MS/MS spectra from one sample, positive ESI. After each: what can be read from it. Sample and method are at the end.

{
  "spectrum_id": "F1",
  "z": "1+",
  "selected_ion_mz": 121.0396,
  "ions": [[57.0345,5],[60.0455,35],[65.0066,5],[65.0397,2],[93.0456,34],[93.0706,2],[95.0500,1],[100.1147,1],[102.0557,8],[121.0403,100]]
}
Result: Fragments with one fitting formula: 93.0456 C5H5N2+. No formula scored well. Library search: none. tR 234 s.

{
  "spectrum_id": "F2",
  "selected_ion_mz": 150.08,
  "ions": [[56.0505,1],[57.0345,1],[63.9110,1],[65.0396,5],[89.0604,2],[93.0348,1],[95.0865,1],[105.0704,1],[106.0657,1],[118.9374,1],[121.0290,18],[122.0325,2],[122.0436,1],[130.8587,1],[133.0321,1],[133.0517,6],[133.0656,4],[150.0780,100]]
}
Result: Fragments with one fitting formula: 106.0657 C7H8N+, 105.0704 C8H9+. No formula scored well. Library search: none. tR 235 s.

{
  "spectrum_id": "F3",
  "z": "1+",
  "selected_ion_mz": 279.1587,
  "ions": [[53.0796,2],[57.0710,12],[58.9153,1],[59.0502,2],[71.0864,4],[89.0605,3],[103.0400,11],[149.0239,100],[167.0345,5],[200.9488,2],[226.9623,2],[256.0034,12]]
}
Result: Fragments with one fitting formula: 103.0400 C4H7O3+. No formula scored well. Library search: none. tR 235 s.

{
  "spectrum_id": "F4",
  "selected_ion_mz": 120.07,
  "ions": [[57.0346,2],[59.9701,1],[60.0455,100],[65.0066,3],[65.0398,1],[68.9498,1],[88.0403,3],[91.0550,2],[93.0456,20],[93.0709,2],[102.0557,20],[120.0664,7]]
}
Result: Fragments with one fitting formula: 93.0456 C5H5N2+. No formula scored well. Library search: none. tR 235 s.

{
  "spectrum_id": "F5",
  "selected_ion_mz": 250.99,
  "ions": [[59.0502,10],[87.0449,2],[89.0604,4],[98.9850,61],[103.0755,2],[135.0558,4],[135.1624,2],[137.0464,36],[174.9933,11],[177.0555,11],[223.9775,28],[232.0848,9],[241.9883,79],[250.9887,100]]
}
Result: Reads as inorganic or metal-containing ion. A better scan would help confirm this. Estimated probability 0.78. tR 237 s.

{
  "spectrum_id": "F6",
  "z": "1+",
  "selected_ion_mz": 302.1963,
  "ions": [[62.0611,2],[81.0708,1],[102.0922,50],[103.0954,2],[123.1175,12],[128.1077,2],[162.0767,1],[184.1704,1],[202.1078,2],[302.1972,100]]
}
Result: Fragments with one fitting formula: 123.1175 C9H15+, 102.0922 C5H12NO+. No formula scored well. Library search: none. tR 241 s.

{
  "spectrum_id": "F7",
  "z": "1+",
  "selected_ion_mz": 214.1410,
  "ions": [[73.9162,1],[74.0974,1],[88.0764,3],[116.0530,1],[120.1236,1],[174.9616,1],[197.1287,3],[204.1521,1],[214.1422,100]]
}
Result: Fragments with one fitting formula: 88.0764 C4H10NO+, 74.0974 C4H12N+. No formula scored well. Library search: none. tR 242 s.

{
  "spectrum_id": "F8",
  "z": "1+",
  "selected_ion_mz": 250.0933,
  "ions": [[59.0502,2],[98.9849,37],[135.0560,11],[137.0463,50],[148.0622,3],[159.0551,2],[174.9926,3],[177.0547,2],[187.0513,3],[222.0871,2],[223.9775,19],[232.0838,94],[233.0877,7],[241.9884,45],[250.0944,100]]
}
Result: Fragments with one fitting formula: 137.0463 C5H5N4O+. No formula scored well. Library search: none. tR 243 s.

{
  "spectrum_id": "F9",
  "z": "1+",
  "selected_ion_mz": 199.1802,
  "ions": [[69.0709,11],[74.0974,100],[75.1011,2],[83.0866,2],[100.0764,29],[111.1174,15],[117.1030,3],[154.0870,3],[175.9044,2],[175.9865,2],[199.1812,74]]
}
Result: Fragments with one fitting formula: 111.1174 C8H15+, 100.0764 C5H10NO+. No formula scored well. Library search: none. tR 245 s.

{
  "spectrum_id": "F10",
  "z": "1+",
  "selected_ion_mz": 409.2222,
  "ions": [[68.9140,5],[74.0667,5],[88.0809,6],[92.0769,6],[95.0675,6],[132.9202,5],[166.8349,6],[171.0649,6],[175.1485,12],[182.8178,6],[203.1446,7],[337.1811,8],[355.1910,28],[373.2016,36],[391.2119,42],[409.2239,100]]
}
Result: No formula scored well. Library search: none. tR 245 s.

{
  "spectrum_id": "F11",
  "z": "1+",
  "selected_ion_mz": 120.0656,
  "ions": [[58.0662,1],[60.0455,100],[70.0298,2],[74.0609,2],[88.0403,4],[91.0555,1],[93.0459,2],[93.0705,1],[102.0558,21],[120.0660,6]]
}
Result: Fragments with one fitting formula: 102.0558 C4H8NO2+. No formula scored well. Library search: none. tR 246 s.

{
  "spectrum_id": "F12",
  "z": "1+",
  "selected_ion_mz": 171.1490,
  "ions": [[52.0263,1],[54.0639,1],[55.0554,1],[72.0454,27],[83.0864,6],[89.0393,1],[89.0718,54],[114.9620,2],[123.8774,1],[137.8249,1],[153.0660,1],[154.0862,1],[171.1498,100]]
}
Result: Fragments with one fitting formula: 89.0718 C3H9N2O+, 83.0864 C6H11+. No formula scored well. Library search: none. tR 248 s.

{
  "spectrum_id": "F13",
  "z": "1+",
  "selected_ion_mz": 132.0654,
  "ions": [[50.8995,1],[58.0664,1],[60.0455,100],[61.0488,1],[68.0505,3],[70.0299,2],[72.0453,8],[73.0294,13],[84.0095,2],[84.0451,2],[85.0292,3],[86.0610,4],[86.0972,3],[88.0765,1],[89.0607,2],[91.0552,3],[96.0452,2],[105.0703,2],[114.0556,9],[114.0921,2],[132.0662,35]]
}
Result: Fragments with one fitting formula: 114.0556 C5H8NO2+, 72.0453 C3H6NO+. No formula scored well. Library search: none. tR 250 s.

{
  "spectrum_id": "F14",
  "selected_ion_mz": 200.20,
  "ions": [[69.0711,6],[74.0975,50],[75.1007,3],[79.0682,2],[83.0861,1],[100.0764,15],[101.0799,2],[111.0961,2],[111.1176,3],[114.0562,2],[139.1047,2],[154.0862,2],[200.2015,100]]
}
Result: Fragments with one fitting formula: 111.1176 C8H15+, 100.0764 C5H10NO+. No formula scored well. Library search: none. tR 251 s.

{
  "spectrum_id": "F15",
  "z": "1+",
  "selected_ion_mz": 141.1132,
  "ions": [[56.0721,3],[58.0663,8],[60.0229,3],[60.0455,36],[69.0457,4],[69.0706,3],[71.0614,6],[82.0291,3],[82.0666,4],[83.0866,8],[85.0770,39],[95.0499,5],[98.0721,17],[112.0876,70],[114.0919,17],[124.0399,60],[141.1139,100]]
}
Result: Fragments with one fitting formula: 112.0876 C5H10N3+, 85.0770 C4H9N2+. No formula scored well. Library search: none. tR 252 s.

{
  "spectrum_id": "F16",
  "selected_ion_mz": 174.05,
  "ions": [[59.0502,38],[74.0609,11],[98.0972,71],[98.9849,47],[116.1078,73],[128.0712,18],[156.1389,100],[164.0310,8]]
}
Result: Fragments with one fitting formula: 74.0609 C3H8NO+. No formula scored well. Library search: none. tR 253 s.

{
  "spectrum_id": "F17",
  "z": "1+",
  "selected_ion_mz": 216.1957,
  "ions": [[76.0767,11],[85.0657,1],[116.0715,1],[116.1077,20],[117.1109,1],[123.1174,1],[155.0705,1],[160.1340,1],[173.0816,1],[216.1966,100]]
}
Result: Fragments with one fitting formula: 160.1340 C8H18NO2+, 116.1077 C6H14NO+, 76.0767 C3H10NO+. No formula scored well. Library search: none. tR 258 s.

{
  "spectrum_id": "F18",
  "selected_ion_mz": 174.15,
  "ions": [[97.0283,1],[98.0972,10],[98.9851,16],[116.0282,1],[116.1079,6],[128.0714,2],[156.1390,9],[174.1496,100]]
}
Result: Fragments with one fitting formula: 156.1390 C9H18NO+, 116.1079 C6H14NO+, 98.0972 C6H12N+. No formula scored well. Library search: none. tR 259 s.

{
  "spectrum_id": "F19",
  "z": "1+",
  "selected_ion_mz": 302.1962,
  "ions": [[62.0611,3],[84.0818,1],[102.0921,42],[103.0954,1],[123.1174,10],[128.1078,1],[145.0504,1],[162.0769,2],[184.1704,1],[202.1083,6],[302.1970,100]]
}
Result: Fragments with one fitting formula: 123.1174 C9H15+, 102.0921 C5H12NO+. No formula scored well. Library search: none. tR 262 s.

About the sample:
Source: Pseudomonas_sp
Mass spectrometer: Q Exactive
Preparation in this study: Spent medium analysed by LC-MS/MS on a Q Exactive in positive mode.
Material: spent medium
Treatment: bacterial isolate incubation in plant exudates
Strain: URHB0015
Method: Q Exactive, positive mode, LC-MS/MS
Project: Avena isolates exudates uptake
Keywords: Avena, isolates, exudates, uptake
